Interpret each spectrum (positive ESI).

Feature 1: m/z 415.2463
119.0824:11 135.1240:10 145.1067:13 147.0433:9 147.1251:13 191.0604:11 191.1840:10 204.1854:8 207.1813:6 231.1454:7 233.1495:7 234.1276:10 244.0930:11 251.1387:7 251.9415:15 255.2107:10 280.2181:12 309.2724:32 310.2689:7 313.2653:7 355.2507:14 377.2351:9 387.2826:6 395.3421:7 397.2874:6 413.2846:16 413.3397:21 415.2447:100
Ion formula probably C25H35O5+. This spectrum alone may not be enough to confirm it. Observed at 7.8 min.

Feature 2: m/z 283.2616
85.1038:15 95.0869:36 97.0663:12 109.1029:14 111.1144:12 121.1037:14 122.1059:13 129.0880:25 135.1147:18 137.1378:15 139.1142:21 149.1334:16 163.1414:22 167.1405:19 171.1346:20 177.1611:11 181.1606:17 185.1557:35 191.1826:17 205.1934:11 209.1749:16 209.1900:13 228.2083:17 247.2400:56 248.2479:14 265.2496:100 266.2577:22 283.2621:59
Composition C18H35O2+; not identified further. Observed at 7.8 min.

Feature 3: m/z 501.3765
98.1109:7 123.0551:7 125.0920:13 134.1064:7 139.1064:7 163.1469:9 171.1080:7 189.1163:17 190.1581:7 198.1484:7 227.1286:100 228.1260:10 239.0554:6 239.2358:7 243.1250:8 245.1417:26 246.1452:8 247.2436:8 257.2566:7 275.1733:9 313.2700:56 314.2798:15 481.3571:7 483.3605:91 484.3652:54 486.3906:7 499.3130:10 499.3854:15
Composition C28H53O7+; not identified further. This scan alone may not settle the call. Observed at 7.8 min.

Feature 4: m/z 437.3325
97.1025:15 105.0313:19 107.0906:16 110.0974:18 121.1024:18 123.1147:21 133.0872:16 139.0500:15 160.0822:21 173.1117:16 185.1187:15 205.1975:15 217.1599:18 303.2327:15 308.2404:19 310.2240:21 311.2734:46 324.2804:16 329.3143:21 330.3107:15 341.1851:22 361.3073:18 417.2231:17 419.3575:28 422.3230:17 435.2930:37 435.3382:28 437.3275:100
By mass alone: 121.1024 C9H13+, 110.0974 C7H12N+, 97.1025 C7H13+. Observed at 7.8 min.

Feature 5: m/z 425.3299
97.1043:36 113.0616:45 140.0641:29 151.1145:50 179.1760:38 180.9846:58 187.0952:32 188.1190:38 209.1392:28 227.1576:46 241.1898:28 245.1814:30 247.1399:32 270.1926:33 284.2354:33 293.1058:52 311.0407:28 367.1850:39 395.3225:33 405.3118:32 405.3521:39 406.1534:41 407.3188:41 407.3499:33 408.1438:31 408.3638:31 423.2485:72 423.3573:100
Losses from the precursor: H2O to 407.3188, CH2O to 395.3225. Observed at 7.8 min.

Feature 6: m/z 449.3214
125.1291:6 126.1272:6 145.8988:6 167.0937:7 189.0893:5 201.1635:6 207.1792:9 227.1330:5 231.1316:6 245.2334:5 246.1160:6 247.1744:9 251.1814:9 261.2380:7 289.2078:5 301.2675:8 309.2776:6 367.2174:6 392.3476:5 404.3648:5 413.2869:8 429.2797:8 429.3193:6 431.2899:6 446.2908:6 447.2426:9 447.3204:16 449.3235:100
Losses from the precursor: HF to 429.3193. By mass alone: 126.1272 C8H16N+. Observed at 7.8 min.

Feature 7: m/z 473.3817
97.1052:6 121.0941:6 125.0929:16 137.1314:6[C10H17+] 149.0585:7[C9H9O2+] 175.1422:7 189.0798:6 193.1739:7 199.1259:13 213.1001:6 217.1046:9 217.1469:32 218.1498:8 239.2289:15 257.2443:6 283.2410:7 303.2042:8 313.2778:27 314.2747:7 331.2778:6 332.2884:11 436.3565:6 437.3272:9 455.3779:100[C27H51O5+ loss of H2O] 456.3301:7 456.3836:48 471.3175:12 473.3806:7[C27H53O6+ (precursor)]
Ion formula probably C27H53O6+. Observed at 7.8 min.

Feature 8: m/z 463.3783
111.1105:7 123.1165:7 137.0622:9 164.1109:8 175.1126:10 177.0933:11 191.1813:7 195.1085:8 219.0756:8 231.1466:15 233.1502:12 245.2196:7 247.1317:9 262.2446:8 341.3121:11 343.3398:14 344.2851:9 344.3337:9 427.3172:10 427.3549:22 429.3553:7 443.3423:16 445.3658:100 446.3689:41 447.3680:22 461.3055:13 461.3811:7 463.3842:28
Ion formula probably C29H51O4+. Observed at 7.8 min.

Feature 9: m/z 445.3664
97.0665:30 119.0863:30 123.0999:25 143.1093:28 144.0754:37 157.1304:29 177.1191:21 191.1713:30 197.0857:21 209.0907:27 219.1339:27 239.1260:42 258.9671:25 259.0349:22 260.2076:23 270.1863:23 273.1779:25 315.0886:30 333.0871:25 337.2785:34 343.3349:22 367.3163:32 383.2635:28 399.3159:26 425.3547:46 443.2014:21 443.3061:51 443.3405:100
Ion formula probably C29H49O3+. This scan alone may not settle the call. Much of the strong signal is not assigned to this ion. Observed at 7.9 min.

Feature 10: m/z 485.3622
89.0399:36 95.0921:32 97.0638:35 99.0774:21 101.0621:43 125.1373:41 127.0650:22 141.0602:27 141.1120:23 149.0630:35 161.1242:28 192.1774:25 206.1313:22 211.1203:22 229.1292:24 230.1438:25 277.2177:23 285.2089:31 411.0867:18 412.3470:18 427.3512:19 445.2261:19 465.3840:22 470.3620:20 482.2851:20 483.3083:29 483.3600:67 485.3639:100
Ion formula probably C29H50NaO4+. This ion alone may not settle the call. Much of the strong signal is not assigned to this ion. Observed at 7.9 min.

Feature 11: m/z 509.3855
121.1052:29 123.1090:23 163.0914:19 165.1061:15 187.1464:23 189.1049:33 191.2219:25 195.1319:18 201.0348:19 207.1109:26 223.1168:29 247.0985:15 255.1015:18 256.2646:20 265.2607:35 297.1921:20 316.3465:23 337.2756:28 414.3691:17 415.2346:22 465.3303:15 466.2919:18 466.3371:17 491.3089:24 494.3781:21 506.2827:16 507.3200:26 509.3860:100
Ion formula probably C30H53O6+. This scan alone may not settle the call. Much of the strong signal is not assigned to this ion. Observed at 7.9 min.

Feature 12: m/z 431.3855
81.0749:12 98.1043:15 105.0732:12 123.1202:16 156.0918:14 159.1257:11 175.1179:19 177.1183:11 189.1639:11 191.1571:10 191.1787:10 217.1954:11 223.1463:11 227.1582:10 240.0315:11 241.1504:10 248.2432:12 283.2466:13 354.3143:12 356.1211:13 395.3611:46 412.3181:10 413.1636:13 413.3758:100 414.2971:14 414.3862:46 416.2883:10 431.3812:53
Candidate ion formulas, none certain: C24H51N2O4+ (score 0.15, explains 48%). Losses from the precursor: H2O to 413.3758. Observed at 7.9 min.

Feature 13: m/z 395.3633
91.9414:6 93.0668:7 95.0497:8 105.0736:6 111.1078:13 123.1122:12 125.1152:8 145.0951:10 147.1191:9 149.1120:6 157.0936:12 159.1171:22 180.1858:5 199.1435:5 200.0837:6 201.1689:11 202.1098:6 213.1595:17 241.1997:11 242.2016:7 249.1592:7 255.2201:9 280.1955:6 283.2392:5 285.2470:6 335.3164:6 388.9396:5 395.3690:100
Ion formula probably C29H47+. This scan alone may not settle the call. Observed at 7.9 min.

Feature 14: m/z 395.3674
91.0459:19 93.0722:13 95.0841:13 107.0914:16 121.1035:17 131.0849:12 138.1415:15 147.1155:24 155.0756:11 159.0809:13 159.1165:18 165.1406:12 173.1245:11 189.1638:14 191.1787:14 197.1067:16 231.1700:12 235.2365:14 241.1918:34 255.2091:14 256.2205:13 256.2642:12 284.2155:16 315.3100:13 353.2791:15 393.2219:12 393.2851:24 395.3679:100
Ion formula probably C29H47+. This scan alone may not settle the call. Much of the strong signal is not assigned to this ion. Observed at 7.9 min.

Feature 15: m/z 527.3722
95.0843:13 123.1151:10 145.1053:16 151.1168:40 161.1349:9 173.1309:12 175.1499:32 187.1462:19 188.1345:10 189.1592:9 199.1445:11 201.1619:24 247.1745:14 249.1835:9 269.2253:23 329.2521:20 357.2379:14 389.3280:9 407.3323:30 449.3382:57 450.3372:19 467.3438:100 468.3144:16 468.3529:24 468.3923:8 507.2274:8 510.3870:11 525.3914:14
Composition C33H51O5+; not identified further. This scan alone may not settle the call. Much of the strong signal is not assigned to this ion. Observed at 7.9 min.

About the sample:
Species: Homo sapiens
Mass spectrometer: maXis
Material: skin swab
Treatment: decomposition of donor body outdoors
Clinical group: deceased
Method: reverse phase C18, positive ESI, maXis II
Extract: 80% methanol
Title: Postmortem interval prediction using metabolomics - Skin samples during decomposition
